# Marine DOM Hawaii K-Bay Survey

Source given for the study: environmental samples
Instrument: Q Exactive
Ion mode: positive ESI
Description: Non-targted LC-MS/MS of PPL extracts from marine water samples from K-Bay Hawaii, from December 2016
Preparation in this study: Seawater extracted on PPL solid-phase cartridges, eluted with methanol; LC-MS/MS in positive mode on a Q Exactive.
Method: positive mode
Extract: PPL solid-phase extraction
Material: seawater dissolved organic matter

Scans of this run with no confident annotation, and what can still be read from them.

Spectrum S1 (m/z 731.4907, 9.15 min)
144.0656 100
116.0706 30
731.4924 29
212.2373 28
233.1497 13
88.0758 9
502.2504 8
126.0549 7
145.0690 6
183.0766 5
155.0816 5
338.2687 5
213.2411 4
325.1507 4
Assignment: Fragments with one fitting formula: 144.0656 C6H10NO3+, 116.0706 C5H10NO2+, 88.0758 C4H10NO+.

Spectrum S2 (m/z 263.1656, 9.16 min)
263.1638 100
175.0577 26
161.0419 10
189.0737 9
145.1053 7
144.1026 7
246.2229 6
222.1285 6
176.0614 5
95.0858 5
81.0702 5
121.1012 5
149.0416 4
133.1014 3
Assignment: C16H23O3+; most likely C16H22O3 as [M+H]+. No structure assigned.

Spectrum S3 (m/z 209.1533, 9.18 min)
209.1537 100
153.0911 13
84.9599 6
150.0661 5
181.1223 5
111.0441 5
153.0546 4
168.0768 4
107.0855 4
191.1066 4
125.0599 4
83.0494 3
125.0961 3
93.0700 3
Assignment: C13H21O2+; most likely C13H20O2 as [M+H]+. No structure assigned.
Peak assignments: m/z 83.0494 C5H7O+; m/z 93.0700 C7H9+; m/z 107.0855 C8H11+; m/z 111.0441 C6H7O2+ loss of C7H14; m/z 125.0599 C7H9O2+ loss of C6H12; m/z 125.0961 C8H13O+ loss of C5H8O; m/z 153.0911 C9H13O2+ loss of C4H8; m/z 181.1223 C11H17O2+ loss of C2H4; m/z 209.1537 C13H21O2+ precursor

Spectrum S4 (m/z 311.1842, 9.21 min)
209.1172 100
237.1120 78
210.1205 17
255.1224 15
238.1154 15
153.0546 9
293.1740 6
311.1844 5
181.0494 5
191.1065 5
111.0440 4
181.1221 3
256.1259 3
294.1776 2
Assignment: Tentative composition C17H27O5+.
Peak assignments: m/z 111.0440 C6H7O2+; m/z 153.0546 C8H9O3+; m/z 181.0494 C9H9O4+; m/z 191.1065 C12H15O2+; m/z 209.1172 C12H17O3+; m/z 237.1120 C13H17O4+ loss of C4H10O; m/z 255.1224 C13H19O5+ loss of C4H8; m/z 293.1740 C17H25O4+ loss of H2O; m/z 311.1844 C17H27O5+ precursor

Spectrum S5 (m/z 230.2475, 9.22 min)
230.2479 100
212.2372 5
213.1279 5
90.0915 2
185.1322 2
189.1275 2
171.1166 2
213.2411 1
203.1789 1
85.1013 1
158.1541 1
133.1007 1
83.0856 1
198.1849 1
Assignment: C14H32NO+; most likely C14H31NO as [M+H]+. No structure assigned.

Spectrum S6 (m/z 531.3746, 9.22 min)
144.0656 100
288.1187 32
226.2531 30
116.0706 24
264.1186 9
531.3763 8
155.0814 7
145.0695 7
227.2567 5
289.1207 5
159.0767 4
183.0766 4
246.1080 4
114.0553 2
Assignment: Fragments with one fitting formula: 144.0656 C6H10NO3+, 116.0706 C5H10NO2+. Ranked ion formulas (unconfirmed): C26H51N4O7+ (score 0.18, explains 91%).

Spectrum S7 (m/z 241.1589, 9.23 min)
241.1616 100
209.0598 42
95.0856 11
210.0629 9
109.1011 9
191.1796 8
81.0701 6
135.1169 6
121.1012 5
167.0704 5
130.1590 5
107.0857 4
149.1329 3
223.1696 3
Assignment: Fragments with one fitting formula: 149.1329 C11H17+, 135.1169 C10H15+, 130.1590 C8H20N+, 121.1012 C9H13+, 109.1011 C8H13+, 107.0857 C8H11+, 95.0856 C7H11+, 81.0701 C6H9+.

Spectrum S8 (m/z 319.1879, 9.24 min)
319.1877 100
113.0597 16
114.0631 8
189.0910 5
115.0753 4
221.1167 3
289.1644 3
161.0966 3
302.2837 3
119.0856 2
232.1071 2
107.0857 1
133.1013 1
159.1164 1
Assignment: Tentative composition C17H28NaO4+.
Peak assignments: m/z 107.0857 C8H11+; m/z 113.0597 C6H9O2+; m/z 115.0753 C6H11O2+; m/z 119.0856 C9H11+; m/z 133.1013 C10H13+; m/z 159.1164 C12H15+; m/z 161.0966 C11H13O+; m/z 221.1167 C13H17O3+ loss of C4H11NaO; m/z 319.1877 C17H28NaO4+ precursor

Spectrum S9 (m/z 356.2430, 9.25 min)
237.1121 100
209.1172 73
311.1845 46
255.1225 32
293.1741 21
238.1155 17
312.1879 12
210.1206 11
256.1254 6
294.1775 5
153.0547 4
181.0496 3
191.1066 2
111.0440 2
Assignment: C19H34NO5+; most likely C19H30O5 as [M+NH4]+. No structure assigned.
Peak assignments: m/z 209.1172 C12H17O3+; m/z 255.1225 C13H19O5+; m/z 293.1741 C17H25O4+ loss of C2H9NO; m/z 311.1845 C17H27O5+ loss of C2H7N

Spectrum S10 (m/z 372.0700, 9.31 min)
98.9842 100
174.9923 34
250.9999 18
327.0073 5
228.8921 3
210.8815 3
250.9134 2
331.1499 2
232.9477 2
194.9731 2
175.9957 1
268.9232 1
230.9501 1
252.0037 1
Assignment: Unknown.

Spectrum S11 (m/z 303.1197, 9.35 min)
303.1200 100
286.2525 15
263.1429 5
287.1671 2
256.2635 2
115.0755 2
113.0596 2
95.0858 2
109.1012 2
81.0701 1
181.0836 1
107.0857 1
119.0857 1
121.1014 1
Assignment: C15H20NaO5+; most likely C15H20O5 as [M+Na]+. No structure assigned.

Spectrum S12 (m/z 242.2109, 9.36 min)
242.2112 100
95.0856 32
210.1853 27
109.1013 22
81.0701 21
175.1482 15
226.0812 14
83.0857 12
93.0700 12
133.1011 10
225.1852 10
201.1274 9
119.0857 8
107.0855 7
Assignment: Tentatively methyl (Z)-13-aminotridec-8-enoate, COC(=O)CCCCCCC=CCCCCN or a related isomer (C14H27NO2, [M+H]+).
Candidates for C14H27NO2 [M+H]+, with the chance of each: methyl (Z)-13-aminotridec-8-enoate, COC(=O)CCCCCCC=CCCCCN, p=0.54; something else, p=0.46
Peak assignments: m/z 81.0701 C6H9+; m/z 83.0857 C6H11+; m/z 93.0700 C7H9+; m/z 95.0856 C7H11+; m/z 107.0855 C8H11+; m/z 109.1013 C8H13+; m/z 119.0857 C9H11+; m/z 133.1011 C10H13+; m/z 175.1482 C13H19+ loss of CH9NO2; m/z 210.1853 C13H24NO+ loss of CH4O; m/z 225.1852 C14H25O2+ loss of NH3; m/z 242.2112 C14H28NO2+ precursor

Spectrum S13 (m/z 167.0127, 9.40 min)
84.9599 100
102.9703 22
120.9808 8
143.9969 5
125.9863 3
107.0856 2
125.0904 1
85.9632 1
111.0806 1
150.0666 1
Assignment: Reads as inorganic or metal-containing ion.

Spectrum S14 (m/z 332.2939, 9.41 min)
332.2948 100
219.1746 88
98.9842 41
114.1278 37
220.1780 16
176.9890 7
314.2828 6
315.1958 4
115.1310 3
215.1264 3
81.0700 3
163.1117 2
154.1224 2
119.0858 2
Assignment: C22H38NO+; most likely C22H37NO as [M+H]+. No structure assigned.
Peak assignments: m/z 114.1278 C7H16N+; m/z 219.1746 C15H23O+; m/z 314.2828 C22H36N+ loss of H2O; m/z 332.2948 C22H38NO+ precursor

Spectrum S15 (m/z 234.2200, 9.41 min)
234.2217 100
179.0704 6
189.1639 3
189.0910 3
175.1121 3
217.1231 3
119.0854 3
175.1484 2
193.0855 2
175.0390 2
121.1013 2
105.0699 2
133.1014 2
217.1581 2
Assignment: Tentative composition C16H28N+.

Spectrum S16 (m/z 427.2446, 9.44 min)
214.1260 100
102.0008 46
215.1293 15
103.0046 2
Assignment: Tentative composition C22H39N2O2S2+. This scan alone may not settle the call.
Peak assignments: m/z 102.0008 C3H4NOS+; m/z 214.1260 C11H20NOS+

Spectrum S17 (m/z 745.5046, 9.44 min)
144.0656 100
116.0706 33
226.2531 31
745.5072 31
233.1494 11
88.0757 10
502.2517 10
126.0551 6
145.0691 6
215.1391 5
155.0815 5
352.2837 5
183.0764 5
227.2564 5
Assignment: Fragments with one fitting formula: 144.0656 C6H10NO3+, 116.0706 C5H10NO2+, 88.0757 C4H10NO+.

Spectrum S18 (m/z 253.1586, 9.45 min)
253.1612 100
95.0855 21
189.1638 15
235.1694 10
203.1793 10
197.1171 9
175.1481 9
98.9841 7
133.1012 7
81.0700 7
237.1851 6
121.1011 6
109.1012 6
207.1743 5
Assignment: Fragments with one fitting formula: 133.1012 C10H13+, 121.1011 C9H13+, 109.1012 C8H13+, 95.0855 C7H11+, 81.0700 C6H9+.

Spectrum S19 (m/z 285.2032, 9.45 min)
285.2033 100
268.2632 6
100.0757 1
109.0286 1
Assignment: Ion formula C14H30NaO4+; adduct and structure open. Another ion of the same compound would help confirm this.

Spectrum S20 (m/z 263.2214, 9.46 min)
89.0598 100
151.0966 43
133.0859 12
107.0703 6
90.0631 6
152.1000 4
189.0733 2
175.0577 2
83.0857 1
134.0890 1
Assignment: Likely 2-[2-(2-octoxyethoxy)ethoxy]ethanol, CCCCCCCCOCCOCCOCCO (C14H30O4, [M+H]+). Likely class: Organooxygen compounds.
Candidates for C14H30O4 [M+H]+, with the chance of each: 2-[2-(2-octoxyethoxy)ethoxy]ethanol, CCCCCCCCOCCOCCOCCO, p=0.77; 2-[2-[2-(2-ethylhexoxy)ethoxy]ethoxy]ethanol, CCCCC(CC)COCCOCCOCCO, p=0.03; something else, p=0.20
Peak assignments: m/z 107.0703 C4H11O3+ (piece *OCCOCCO); m/z 151.0966 C6H15O4+ (piece *OCCOCCOCCO)

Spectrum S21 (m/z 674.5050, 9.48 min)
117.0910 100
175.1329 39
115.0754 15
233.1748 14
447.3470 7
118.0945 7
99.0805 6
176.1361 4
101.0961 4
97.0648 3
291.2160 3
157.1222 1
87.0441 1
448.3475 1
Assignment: Likely PPG (11), CC(O)COC(C)COC(C)COC(C)COC(C)COC(C)COC(C)COC(C)COC(C)COC(C)COC(C)CO (C33H68O12, [M+NH4]+). Likely class: Organooxygen compounds.
Candidates for C33H68O12 [M+NH4]+, with the chance of each: PPG (11), CC(O)COC(C)COC(C)COC(C)COC(C)COC(C)COC(C)COC(C)COC(C)COC(C)COC(C)CO, p=0.71; something else, p=0.29
Peak assignments: m/z 99.0805 C6H11O+; m/z 115.0754 C6H11O2+; m/z 117.0910 C6H13O2+; m/z 175.1329 C9H19O3+; m/z 233.1748 C12H25O4+

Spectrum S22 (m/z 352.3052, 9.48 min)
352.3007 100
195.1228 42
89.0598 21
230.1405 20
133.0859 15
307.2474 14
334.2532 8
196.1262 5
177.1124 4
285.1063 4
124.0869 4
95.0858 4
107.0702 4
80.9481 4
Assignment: Neutral losses: C2H7N to 307.2474. Fragments with one fitting formula: 107.0702 C4H11O3+, 95.0858 C7H11+, 89.0598 C4H9O2+.

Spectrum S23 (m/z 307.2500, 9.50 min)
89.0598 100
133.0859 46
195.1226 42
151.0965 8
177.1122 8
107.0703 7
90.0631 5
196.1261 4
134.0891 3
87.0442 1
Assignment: Likely CCCCCCCCOCCOCCOCCOCCO (C16H34O5, [M+H]+). Likely class: Organooxygen compounds.
Candidates for C16H34O5 [M+H]+, with the chance of each: CCCCCCCCOCCOCCOCCOCCO, p=0.80; something else, p=0.20
Peak assignments: m/z 89.0598 C4H9O2+ (piece *CCOCCO); m/z 107.0703 C4H11O3+ (piece *OCCOCCO); m/z 133.0859 C6H13O3+ (piece *CCOCCOCCO); m/z 151.0965 C6H15O4+ (piece *OCCOCCOCCO); m/z 177.1122 C8H17O4+ (piece *CCOCCOCCOCCO); m/z 195.1226 C8H19O5+ (piece *OCCOCCOCCOCCO)

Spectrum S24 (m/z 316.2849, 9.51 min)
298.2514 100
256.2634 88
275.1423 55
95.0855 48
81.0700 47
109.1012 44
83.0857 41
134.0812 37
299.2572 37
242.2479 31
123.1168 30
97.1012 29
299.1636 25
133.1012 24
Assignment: Neutral losses: C2H4O2 to 256.2634. Fragments with one fitting formula: 134.0812 C5H12NO3+, 109.1012 C8H13+, 97.1012 C7H13+, 95.0855 C7H11+, 83.0857 C6H11+, 81.0700 C6H9+.

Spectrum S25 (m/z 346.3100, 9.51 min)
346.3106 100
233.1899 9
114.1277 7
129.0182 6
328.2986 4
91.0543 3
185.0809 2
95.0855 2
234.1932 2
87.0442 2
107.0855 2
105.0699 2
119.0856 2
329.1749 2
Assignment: C23H40NO+; most likely C23H39NO as [M+H]+. No structure assigned.
Peak assignments: m/z 91.0543 C7H7+; m/z 95.0855 C7H11+; m/z 105.0699 C8H9+; m/z 107.0855 C8H11+; m/z 114.1277 C7H16N+; m/z 119.0856 C9H11+; m/z 233.1899 C16H25O+; m/z 328.2986 C23H38N+ loss of H2O; m/z 346.3106 C23H40NO+ precursor

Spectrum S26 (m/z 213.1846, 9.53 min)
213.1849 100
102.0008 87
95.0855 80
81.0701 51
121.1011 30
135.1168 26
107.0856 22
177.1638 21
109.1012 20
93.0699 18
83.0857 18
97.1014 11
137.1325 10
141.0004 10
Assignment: C13H25O2+; most likely C13H24O2 as [M+H]+. No structure assigned.
Peak assignments: m/z 81.0701 C6H9+; m/z 83.0857 C6H11+; m/z 93.0699 C7H9+; m/z 95.0855 C7H11+; m/z 97.1014 C7H13+; m/z 107.0856 C8H11+; m/z 109.1012 C8H13+; m/z 135.1168 C10H15+ loss of C3H10O2; m/z 137.1325 C10H17+ loss of C3H8O2; m/z 177.1638 C13H21+ loss of 2 H2O; m/z 213.1849 C13H25O2+ precursor

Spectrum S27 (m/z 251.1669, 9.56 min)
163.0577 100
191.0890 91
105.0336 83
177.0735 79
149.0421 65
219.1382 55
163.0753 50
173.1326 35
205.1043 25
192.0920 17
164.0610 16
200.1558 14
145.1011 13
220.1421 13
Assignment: Not annotated.

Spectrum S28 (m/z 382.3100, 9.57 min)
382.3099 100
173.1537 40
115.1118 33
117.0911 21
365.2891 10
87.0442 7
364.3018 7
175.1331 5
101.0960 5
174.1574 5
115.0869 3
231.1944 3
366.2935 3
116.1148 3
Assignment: Neutral losses: H2O to 364.3018. Fragments with one fitting formula: 115.0869 C5H11N2O+, 87.0442 C4H7O2+.

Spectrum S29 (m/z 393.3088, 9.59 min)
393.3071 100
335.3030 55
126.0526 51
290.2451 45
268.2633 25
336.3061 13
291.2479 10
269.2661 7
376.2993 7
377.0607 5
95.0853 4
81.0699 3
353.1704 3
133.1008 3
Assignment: [M+Na]+ of C21H42N2O3; probably Myristamidopropyl betaine, CCCCCCCCCCCCCC(=O)NCCC[N+](C)(C)CC(=O)[O-] or a near isomer. Likely class: Carboxylic acids and derivatives.
Candidates for C21H42N2O3 [M+Na]+, with the chance of each: Myristamidopropyl betaine, CCCCCCCCCCCCCC(=O)NCCC[N+](C)(C)CC(=O)[O-], p=0.71; something else, p=0.29
Peak assignments: m/z 81.0699 C6H9+; m/z 95.0853 C7H11+; m/z 126.0526 C4H9NNaO2+; m/z 133.1008 C10H13+; m/z 268.2633 C17H34NO+; m/z 290.2451 C17H33NNaO+; m/z 335.3030 C19H40N2NaO+ loss of C2H2O2; m/z 393.3071 C21H42N2NaO3+ precursor
